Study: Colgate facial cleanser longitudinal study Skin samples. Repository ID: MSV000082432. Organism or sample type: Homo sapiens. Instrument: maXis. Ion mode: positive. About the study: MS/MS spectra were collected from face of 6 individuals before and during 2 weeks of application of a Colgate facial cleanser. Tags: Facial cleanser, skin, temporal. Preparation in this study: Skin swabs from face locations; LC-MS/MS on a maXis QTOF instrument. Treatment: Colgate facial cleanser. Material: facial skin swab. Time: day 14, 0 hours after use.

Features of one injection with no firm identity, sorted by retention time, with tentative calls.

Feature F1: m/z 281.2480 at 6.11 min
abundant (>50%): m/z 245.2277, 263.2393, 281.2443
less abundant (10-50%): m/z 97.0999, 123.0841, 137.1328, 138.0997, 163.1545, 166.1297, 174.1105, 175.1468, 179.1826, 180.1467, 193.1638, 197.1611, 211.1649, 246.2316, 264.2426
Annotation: Mass differences fit 2 H2O to 245.2277. Low-mass fragments fit 137.1328 C10H17+, 97.0999 C7H13+.

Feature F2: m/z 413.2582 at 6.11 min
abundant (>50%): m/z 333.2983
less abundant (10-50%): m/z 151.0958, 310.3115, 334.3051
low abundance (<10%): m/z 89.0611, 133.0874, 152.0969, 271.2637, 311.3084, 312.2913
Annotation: Tentatively 2-[2-(2-tridecoxyethoxy)ethoxy]ethyl hydrogen sulfate, CCCCCCCCCCCCCOCCOCCOCCOS(=O)(=O)O or a related isomer (C19H40O7S, [M+H]+). This scan alone may not settle the call. Confidence 0.66.
Possible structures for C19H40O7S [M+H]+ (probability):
  2-[2-(2-tridecoxyethoxy)ethoxy]ethyl hydrogen sulfate, CCCCCCCCCCCCCOCCOCCOCCOS(=O)(=O)O (66%)
  other (34%)
Peaks:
  333.2983 C19H41O4+
  271.2637 C17H35O2+
  151.0958 C6H15O4+

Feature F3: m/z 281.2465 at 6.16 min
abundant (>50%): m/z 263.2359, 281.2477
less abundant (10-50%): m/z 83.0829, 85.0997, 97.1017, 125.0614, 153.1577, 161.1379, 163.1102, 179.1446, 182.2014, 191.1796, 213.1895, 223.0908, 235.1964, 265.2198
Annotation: Likely formula C18H32O2 ([M+H]+, ion C18H33O2+).

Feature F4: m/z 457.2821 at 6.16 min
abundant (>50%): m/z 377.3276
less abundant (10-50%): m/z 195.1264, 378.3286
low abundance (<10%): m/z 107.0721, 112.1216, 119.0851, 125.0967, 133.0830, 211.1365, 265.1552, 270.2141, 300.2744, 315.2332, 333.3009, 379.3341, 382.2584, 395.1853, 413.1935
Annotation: Tentatively CCCCCCCCCCCCCOCCOCCOCCOCCOS(=O)(=O)O or a related isomer (C21H44O8S, [M+H]+). This scan alone may not settle the call. Confidence 0.62.
Possible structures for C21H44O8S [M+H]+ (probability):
  CCCCCCCCCCCCCOCCOCCOCCOCCOS(=O)(=O)O (62%)
  other (38%)
Peaks:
  377.3276 C21H45O5+
  333.3009 C19H41O4+
  315.2332 C18H35O2S+

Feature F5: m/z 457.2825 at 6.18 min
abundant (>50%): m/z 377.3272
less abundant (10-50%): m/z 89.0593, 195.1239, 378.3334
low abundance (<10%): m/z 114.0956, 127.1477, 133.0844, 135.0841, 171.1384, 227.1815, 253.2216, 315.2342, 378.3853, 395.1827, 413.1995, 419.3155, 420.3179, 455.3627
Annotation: Tentatively CCCCCCCCCCCCCOCCOCCOCCOCCOS(=O)(=O)O or a related isomer (C21H44O8S, [M+H]+). Confidence 0.60.
Possible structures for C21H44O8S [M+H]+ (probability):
  CCCCCCCCCCCCCOCCOCCOCCOCCOS(=O)(=O)O (60%)
  other (40%)
Peaks:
  377.3272 C21H45O5+
  315.2342 C18H35O2S+
  227.1815 C14H27S+
  195.1239 C8H19O5+
  171.1384 C10H19O2+
  135.0841 C6H15OS+
  133.0844 C6H13O3+
  127.1477 C9H19+
  89.0593 C4H9O2+

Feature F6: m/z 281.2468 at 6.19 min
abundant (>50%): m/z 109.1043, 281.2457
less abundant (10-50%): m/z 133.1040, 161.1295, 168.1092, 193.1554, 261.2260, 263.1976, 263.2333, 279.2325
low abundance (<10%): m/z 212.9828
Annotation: The ion is C18H33O2+. This scan alone may not settle the call.

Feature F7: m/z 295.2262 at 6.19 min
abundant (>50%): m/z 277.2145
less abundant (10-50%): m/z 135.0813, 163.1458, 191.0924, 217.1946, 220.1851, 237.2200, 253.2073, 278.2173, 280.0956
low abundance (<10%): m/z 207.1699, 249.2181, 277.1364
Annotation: Likely formula C18H30O3 ([M+H]+, ion C18H31O3+). Confidence 0.89.
Peaks:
  277.2145 C18H29O2+
  237.2200 C16H29O+
  217.1946 C16H25+
  135.0813 C9H11O+

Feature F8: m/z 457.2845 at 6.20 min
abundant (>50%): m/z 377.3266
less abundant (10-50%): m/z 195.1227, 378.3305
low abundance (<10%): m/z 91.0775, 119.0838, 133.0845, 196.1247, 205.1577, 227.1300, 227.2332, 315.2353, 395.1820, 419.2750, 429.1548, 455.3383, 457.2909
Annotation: Tentatively CCCCCCCCCCCCCOCCOCCOCCOCCOS(=O)(=O)O or a related isomer (C21H44O8S, [M+H]+). Confidence 0.60.
Possible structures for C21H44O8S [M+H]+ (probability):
  CCCCCCCCCCCCCOCCOCCOCCOCCOS(=O)(=O)O (60%)
  other (40%)
Peaks:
  377.3266 C21H45O5+
  195.1227 C8H19O5+
  133.0845 C6H13O3+

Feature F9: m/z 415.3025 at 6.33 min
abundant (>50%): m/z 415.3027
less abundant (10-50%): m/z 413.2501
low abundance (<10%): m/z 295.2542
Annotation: Best ion formula, uncertain: C21H44NaO6+. Another ion of the same compound would help confirm this.

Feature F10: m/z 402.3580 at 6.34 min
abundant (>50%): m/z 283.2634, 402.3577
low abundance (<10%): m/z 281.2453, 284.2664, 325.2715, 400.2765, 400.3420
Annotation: Tentatively 2-hexadecanoyloxyethyl-bis(2-hydroxyethyl)-methylazanium, CCCCCCCCCCCCCCCC(=O)OCC[N+](C)(CCO)CCO or a related isomer (C23H48NO4, [M]+). This scan alone may not settle the call. Confidence 0.64.
Possible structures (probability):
  2-hexadecanoyloxyethyl-bis(2-hydroxyethyl)-methylazanium, CCCCCCCCCCCCCCCC(=O)OCC[N+](C)(CCO)CCO as [M]+ (64%)
  2-[2-[2-(methylamino)ethoxy]ethoxy]ethyl hexadecanoate, CCCCCCCCCCCCCCCC(=O)OCCOCCOCCNC as [M+H]+ (3%)
  other (33%)
Peaks:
  402.3577 C23H48NO4+ (precursor)
  283.2634 C18H35O2+

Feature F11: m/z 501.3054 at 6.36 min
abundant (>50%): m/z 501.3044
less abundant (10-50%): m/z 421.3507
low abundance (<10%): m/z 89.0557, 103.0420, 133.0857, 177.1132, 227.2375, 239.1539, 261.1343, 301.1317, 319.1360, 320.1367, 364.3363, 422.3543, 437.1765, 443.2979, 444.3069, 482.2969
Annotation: The ion is C24H46NaO9+. This scan alone may not settle the call.

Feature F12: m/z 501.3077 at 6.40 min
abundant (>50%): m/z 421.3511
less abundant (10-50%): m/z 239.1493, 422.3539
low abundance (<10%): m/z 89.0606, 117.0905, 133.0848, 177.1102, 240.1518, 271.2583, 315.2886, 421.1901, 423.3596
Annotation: Tentatively CCCCCCCCCCCCCOCCOCCOCCOCCOCCOS(=O)(=O)O or a related isomer (C23H48O9S, [M+H]+). Confidence 0.62.
Possible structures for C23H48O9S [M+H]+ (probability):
  CCCCCCCCCCCCCOCCOCCOCCOCCOCCOS(=O)(=O)O (62%)
  other (38%)
Peaks:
  421.3511 C23H49O6+
  315.2886 C19H39O3+
  239.1493 C10H23O6+
  133.0848 C6H13O3+
  89.0606 C4H9O2+

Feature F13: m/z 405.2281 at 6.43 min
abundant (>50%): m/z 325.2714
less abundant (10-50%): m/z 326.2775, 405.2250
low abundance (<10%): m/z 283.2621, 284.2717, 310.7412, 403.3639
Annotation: Tentatively 2-(2-tetradecoxyethoxy)ethyl hydrogen sulfate, CCCCCCCCCCCCCCOCCOCCOS(=O)(=O)O or a related isomer (C18H38O6S, [M+Na]+). Likely class: Organic sulfuric acids and derivatives. This scan alone may not settle the call. Confidence 0.50.
Possible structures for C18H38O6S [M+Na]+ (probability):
  2-(2-tetradecoxyethoxy)ethyl hydrogen sulfate, CCCCCCCCCCCCCCOCCOCCOS(=O)(=O)O (35%)
  other (65%)
Peaks:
  405.2250 C18H38NaO6S+ (precursor)
  325.2714 C18H38NaO3+

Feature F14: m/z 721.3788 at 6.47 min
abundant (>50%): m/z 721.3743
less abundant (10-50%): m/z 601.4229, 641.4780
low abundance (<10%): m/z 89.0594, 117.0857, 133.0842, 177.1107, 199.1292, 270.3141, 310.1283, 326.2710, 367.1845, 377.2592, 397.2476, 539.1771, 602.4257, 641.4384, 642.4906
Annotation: Low-mass fragments fit 89.0594 C4H9O2+. Often a marker: 89.0594 (polyethylene glycol unit); isomers are possible.

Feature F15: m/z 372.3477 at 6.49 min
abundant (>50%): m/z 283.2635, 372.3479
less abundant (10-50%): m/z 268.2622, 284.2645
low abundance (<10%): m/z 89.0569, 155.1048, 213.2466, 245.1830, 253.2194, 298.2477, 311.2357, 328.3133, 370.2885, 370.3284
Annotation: Best ion formula, uncertain: C22H46NO3+. This scan alone may not settle the call. Confidence 0.80.
Peaks:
  372.3479 C22H46NO3+ (precursor)
  283.2635 C18H35O2+
  268.2622 C17H34NO+
